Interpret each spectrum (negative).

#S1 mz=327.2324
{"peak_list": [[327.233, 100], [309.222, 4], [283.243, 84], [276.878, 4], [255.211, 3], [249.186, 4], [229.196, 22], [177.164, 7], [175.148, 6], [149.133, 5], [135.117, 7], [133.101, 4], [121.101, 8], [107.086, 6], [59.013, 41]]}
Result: Tentatively the lipid FA 22:6 (C22H32O2, [M-H]-). It comes off at 0.7 min. Collision energy 30.

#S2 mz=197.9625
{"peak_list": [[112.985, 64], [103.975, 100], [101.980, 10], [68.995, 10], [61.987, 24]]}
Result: Likely inorganic or metal-containing ion. (p = 0.80). It comes off at 0.7 min. Collision energy 30.

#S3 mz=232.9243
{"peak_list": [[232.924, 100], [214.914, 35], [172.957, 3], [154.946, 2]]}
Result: Likely inorganic or metal-containing ion. (p = 0.80). It comes off at 0.7 min. Collision energy 30.

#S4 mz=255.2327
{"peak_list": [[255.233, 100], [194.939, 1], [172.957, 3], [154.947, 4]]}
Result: Ion formula probably C16H31O2-. Possibly formed in the source. It comes off at 0.7 min. Collision energy 30.

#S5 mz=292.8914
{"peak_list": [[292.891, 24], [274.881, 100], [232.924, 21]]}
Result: Likely inorganic or metal-containing ion. A better scan would help confirm this. (p = 0.78). It comes off at 0.7 min. Collision energy 30.

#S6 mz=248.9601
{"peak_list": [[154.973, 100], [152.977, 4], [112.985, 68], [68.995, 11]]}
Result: Likely inorganic or metal-containing ion. (p = 0.80). It comes off at 0.7 min. Collision energy 30.

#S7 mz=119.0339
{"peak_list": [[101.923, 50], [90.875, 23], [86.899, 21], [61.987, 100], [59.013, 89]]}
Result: The ion at 59.013 would be the monomer if this is a proton-bound dimer. Precursor loses C2H4O2 to 59.013. No formula scored well. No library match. It comes off at 0.7 min. Collision energy 30.

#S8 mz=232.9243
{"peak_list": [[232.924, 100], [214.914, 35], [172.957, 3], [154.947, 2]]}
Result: Likely inorganic or metal-containing ion. (p = 0.80). It comes off at 0.8 min. Collision energy 30.

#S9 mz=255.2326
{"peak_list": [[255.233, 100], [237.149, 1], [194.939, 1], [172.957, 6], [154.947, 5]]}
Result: Ion C16H31O2-, likely [M-H]- of C16H32O2; structure open. It comes off at 0.8 min. Collision energy 30.

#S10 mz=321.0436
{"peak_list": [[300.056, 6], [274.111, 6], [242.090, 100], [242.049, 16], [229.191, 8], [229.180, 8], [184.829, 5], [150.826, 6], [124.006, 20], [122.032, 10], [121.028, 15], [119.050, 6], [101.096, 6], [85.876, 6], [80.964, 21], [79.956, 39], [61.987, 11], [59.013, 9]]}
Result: Ion formula probably C15H13O6S-. A better scan would help confirm this. Some main peaks are unassigned, so the spectrum may be mixed. It comes off at 0.8 min. Collision energy 30.

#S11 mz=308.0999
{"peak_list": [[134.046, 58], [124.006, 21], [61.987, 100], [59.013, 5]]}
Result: Ion formula probably C12H14N5O5-. (p = 0.75). It comes off at 0.8 min. Collision energy 30.
Peaks:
  59.013 C2H3O2-
  134.046 C5H4N5-

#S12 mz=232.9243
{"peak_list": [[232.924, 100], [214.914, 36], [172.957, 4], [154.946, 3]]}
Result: Likely inorganic or metal-containing ion. (p = 0.80). It comes off at 0.8 min. Collision energy 30.

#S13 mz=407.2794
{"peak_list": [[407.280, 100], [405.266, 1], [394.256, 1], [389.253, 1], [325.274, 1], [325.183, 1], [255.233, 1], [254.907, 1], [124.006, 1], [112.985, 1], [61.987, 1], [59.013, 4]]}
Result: The ion is C24H39O5-. A better scan would help confirm this. It comes off at 0.8 min. Collision energy 30.

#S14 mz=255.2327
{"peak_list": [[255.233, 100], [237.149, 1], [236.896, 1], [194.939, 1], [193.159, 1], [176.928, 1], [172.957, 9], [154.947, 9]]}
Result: Ion C16H31O2-, likely [M-H]- of C16H32O2; structure open. It comes off at 0.8 min. Collision energy 30.

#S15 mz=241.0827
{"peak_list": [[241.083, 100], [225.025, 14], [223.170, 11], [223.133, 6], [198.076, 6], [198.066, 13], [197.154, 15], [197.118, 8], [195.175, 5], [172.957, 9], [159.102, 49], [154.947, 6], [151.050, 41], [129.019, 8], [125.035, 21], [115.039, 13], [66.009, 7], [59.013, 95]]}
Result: Tentatively Thymidine, Cc1cn(C2CC(O)C(CO)O2)c(=O)[nH]c1=O (C10H14N2O5, [M-H]-). Likely class: Pyrimidine nucleosides. (p = 0.61). It comes off at 0.8 min. Collision energy 30.
Peaks:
  59.013 C2H3O2-
  115.039 C5H7O3-
  125.035 C5H5N2O2-
  129.019 C5H5O4-
  151.050 C7H7N2O2- loss of C3H6O3
  198.076 C9H12NO4- loss of HNCO
  241.083 C10H13N2O5- (precursor)
Chance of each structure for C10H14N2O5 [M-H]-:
  61% Thymidine, Cc1cn(C2CC(O)C(CO)O2)c(=O)[nH]c1=O
  3% COc1ccn(C2CC(O)C(CO)O2)c(=O)n1
  36% something else

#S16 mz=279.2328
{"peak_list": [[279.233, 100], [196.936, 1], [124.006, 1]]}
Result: The ion is C18H31O2-. A better scan would help confirm this. It comes off at 0.8 min. Collision energy 30.

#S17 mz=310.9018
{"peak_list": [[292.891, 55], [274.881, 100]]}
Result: Tentative formulas, best first: C5H5Cl2O9S- 0.11. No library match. It comes off at 0.9 min. Collision energy 30.

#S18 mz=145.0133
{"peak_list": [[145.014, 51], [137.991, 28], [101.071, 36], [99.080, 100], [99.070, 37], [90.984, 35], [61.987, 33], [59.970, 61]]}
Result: Ion formula probably C5H5O5-. A better scan would help confirm this. The spectrum may be mixed. It comes off at 0.9 min. Collision energy 30.

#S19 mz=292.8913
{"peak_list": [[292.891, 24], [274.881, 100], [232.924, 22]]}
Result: Ion formula probably C5H3Cl2O8S-. (p = 0.70). It comes off at 0.9 min. Collision energy 30.
Peaks:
  232.924 C4H3Cl2O7- loss of COS
  274.881 C5HCl2O7S- loss of H2O
  292.891 C5H3Cl2O8S- (precursor)

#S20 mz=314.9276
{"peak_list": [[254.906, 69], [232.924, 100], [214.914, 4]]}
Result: Likely inorganic or metal-containing ion. (p = 0.80). It comes off at 0.9 min. Collision energy 30.

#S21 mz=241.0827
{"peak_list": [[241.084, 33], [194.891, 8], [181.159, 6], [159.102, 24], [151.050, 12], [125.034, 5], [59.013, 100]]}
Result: Tentatively Thymidine, Cc1cn(C2CC(O)C(CO)O2)c(=O)[nH]c1=O (C10H14N2O5, [M-H]-). Likely class: Pyrimidine nucleosides. (p = 0.61). It comes off at 0.9 min. Collision energy 30.
Peaks:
  59.013 C2H3O2-
  125.034 C5H5N2O2-
  151.050 C7H7N2O2- loss of C3H6O3
  241.084 C10H13N2O5- (precursor)
Chance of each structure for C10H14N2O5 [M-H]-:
  61% Thymidine, Cc1cn(C2CC(O)C(CO)O2)c(=O)[nH]c1=O
  3% COc1ccn(C2CC(O)C(CO)O2)c(=O)n1
  36% something else

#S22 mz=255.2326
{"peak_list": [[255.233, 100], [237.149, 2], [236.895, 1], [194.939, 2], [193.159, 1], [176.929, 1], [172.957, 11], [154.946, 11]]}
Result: Ion C16H31O2-, likely [M-H]- of C16H32O2; structure open. It comes off at 0.9 min. Collision energy 30.

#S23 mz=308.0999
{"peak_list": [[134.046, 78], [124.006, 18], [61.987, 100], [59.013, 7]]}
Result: Ion formula probably C12H14N5O5-. (p = 0.75) The spectrum may be mixed. It comes off at 0.9 min. Collision energy 30.
Peaks:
  59.013 C2H3O2-
  134.046 C5H4N5-

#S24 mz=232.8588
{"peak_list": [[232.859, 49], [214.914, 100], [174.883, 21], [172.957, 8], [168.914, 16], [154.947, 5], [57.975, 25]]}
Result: Likely inorganic or metal-containing ion. (p = 0.80) The spectrum may be mixed. It comes off at 0.9 min. Collision energy 30.

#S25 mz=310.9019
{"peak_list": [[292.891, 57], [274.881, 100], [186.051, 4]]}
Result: Likely inorganic or metal-containing ion. (p = 0.80). It comes off at 0.9 min. Collision energy 30.

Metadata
Source: Mus musculus
Acquired on: Thermo Q Exactive HF-X Orbitrap
Material: Liver
Genotype: hepatic Pptc7 knockout
Extract: acetonitrile/methanol/water 4/4/2
Method: HILIC negative mode
Treatment: fasting 18 h
Run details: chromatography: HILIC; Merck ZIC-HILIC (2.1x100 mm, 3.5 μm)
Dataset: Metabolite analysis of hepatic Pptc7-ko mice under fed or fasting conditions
